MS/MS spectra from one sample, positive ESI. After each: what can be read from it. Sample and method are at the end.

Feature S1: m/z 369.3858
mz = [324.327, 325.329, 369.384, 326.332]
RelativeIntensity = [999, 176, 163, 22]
assignment = ["C21H42NO+", "", "C23H49N2O+ (precursor)", ""]
Result: Likely Stearamidopropyl dimethylamine, CCCCCCCCCCCCCCCCCC(=O)NCCCN(C)C or a close isomer (C23H48N2O, [M+H]+). (p = 0.80). It comes off at 502 s.
Chance of each structure for C23H48N2O [M+H]+: 0.80 Stearamidopropyl dimethylamine, CCCCCCCCCCCCCCCCCC(=O)NCCCN(C)C | 0.20 not listed

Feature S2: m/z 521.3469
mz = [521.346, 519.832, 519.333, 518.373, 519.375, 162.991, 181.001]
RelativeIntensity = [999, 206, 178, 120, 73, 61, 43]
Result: Best ion formula, uncertain: C28H50NaO7+. A better scan would help confirm this. It comes off at 514 s.

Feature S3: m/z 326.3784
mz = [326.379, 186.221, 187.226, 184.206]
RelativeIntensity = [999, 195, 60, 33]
assignment = ["C22H48N+ (precursor)", "C12H28N+", "", "C12H26N+"]
Result: Likely Didecyl-dimethylammonium, CCCCCCCCCC[N+](C)(C)CCCCCCCCCC or a close isomer (C22H48N, [M]+). (p = 0.86). It comes off at 516 s.
Chance of each structure for C22H48N [M]+: 0.86 Didecyl-dimethylammonium, CCCCCCCCCC[N+](C)(C)CCCCCCCCCC | 0.14 not listed

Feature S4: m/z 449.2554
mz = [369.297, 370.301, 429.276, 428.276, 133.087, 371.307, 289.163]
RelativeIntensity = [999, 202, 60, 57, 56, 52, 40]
assignment = ["C20H42NaO4+", "", "", "", "C6H13O3+", "", "C12H26NaO6+"]
Result: Likely 2-[2-(2-tetradecoxyethoxy)ethoxy]ethyl hydrogen sulfate, CCCCCCCCCCCCCCOCCOCCOCCOS(=O)(=O)O or a close isomer (C20H42O7S, [M+Na]+). Class: Organic sulfuric acids and derivatives. (p = 0.79). It comes off at 521 s.
Chance of each structure for C20H42O7S [M+Na]+: 0.79 2-[2-(2-tetradecoxyethoxy)ethoxy]ethyl hydrogen sulfate, CCCCCCCCCCCCCCOCCOCCOCCOS(=O)(=O)O | 0.21 not listed

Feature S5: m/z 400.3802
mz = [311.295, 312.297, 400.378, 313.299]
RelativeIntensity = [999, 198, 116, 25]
assignment = ["C20H39O2+", "", "C24H50NO3+ (precursor)", ""]
Result: [M]+ of C24H50NO3; a weak lead is 2-hydroxyethyl-dimethyl-(2-octadecanoyloxyethyl)azanium, CCCCCCCCCCCCCCCCCC(=O)OCC[N+](C)(C)CCO or something close to it. (p = 0.59). It comes off at 536 s.
Chance of each structure for C24H50NO3 [M]+: 0.59 2-hydroxyethyl-dimethyl-(2-octadecanoyloxyethyl)azanium, CCCCCCCCCCCCCCCCCC(=O)OCC[N+](C)(C)CCO | 0.41 not listed

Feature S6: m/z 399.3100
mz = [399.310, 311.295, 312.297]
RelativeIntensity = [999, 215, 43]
assignment = ["C21H44NaO5+ (precursor)", "C20H39O2+", ""]
Result: [M+Na]+ of C21H44O5; a weak lead is 2-[2-[2-(2-tridecan-7-yloxyethoxy)ethoxy]ethoxy]ethanol, CCCCCCC(CCCCCC)OCCOCCOCCOCCO or something close to it. Another ion of the same compound would help confirm this. (p = 0.51). It comes off at 539 s.

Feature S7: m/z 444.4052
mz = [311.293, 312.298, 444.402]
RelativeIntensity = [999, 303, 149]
assignment = ["C20H39O2+", "", "C26H54NO4+ (precursor)"]
Result: Best ion formula, uncertain: C26H54NO4+. (p = 0.68). It comes off at 554 s.
Chance of each structure for C26H54NO4 [M]+: 0.11 CCCCCCCCCCCCCCCCCC(=O)OCC[N+](C)(C)CCOCCO (in silico) | 0.89 not listed

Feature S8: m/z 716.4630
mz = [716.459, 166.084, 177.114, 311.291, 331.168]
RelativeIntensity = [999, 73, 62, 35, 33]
assignment = ["C34H70NO12S+ (precursor)", "", "", "C20H39O2+", "C23H23O2+"]
Result: Best ion formula, uncertain: C34H70NO12S+. A better scan would help confirm this. (p = 0.73). It comes off at 579 s.

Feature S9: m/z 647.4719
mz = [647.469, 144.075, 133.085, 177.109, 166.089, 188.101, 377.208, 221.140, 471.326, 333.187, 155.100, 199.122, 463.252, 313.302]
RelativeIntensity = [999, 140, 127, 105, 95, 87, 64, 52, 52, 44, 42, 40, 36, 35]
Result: Best ion formula, uncertain: C33H68NaO10+. Another ion of the same compound would help confirm this. It comes off at 584 s.

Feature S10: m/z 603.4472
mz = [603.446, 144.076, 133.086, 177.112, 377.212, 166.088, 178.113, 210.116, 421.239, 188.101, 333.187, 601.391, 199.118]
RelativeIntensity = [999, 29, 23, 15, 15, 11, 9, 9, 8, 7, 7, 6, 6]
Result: Best ion formula, uncertain: C31H64NaO9+. A better scan would help confirm this. It comes off at 587 s.

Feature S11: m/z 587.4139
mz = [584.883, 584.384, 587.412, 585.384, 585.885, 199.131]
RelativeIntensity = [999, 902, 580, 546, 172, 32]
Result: Ion formula C30H60NaO9+; adduct and structure open. Another ion of the same compound would help confirm this. Some main peaks are unassigned, so the spectrum may be mixed. It comes off at 590 s.

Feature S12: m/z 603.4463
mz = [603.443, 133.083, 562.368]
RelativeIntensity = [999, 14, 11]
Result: Best ion formula, uncertain: C31H64NaO9+. A better scan would help confirm this. It comes off at 591 s.

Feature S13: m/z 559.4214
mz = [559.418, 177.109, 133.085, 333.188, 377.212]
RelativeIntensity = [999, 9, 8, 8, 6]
assignment = ["C29H60NaO8+ (precursor)", "", "", "C14H30NaO7+", "C16H34NaO8+"]
Result: Best ion formula, uncertain: C29H60NaO8+. Another ion of the same compound would help confirm this. (p = 0.66). It comes off at 592 s.

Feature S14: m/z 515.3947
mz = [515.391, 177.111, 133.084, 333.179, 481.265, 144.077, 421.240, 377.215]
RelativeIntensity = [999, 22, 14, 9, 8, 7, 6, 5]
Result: [M+Na]+ of C27H56O7; a weak lead is CCCCCCCCCCCCCCCOCCOCCOCCOCCOCCOCCO or something close to it. Class: Organooxygen compounds. Another ion of the same compound would help confirm this. (p = 0.52). It comes off at 595 s.

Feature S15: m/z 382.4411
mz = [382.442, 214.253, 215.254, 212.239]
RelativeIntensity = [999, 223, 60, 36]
assignment = ["C26H56N+ (precursor)", "C14H32N+", "", "C14H30N+"]
Result: [M]+ of C26H56N; a weak lead is Didodecyl-dimethylammonium, CCCCCCCCCCCC[N+](C)(C)CCCCCCCCCCCC or something close to it. (p = 0.53). It comes off at 606 s.
Chance of each structure for C26H56N [M]+: 0.46 Didodecyl-dimethylammonium, CCCCCCCCCCCC[N+](C)(C)CCCCCCCCCCCC | 0.54 not listed

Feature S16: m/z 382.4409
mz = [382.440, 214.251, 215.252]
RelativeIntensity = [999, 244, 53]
assignment = ["C26H56N+ (precursor)", "C14H32N+", ""]
Result: [M]+ of C26H56N; a weak lead is Didodecyl-dimethylammonium, CCCCCCCCCCCC[N+](C)(C)CCCCCCCCCCCC or something close to it. (p = 0.53). It comes off at 607 s.
Chance of each structure for C26H56N [M]+: 0.46 Didodecyl-dimethylammonium, CCCCCCCCCCCC[N+](C)(C)CCCCCCCCCCCC | 0.54 not listed

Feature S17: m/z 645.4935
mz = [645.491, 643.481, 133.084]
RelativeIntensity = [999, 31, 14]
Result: Best ion formula, uncertain: C34H70NaO9+. It comes off at 667 s.

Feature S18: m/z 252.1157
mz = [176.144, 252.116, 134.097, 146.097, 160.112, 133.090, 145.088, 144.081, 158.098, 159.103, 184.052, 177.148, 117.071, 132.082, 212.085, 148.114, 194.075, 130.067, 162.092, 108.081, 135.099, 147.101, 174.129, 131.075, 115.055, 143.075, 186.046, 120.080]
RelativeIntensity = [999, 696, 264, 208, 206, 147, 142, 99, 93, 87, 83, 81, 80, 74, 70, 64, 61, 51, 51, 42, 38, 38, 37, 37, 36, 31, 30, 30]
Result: Formula candidates: C12H18N3OS+, score 0.41. It comes off at 851 s.

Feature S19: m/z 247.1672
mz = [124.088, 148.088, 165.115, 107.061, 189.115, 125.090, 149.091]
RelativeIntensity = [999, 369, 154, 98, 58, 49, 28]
assignment = ["C6H10N3+", "C8H10N3+", "C8H13N4+", "C6H7N2+", "C10H13N4+", "", ""]
Result: Best ion formula, uncertain: C12H19N6+. (p = 0.74). It comes off at 853 s.

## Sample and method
Species named by the depositors: Homo sapiens
Instrument: maXis
Preparation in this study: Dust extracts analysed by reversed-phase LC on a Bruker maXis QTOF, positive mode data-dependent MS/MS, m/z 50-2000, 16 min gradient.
Material: child mattress dust
Health: no asthma
Study: Mattress Dust
Tags: asthma
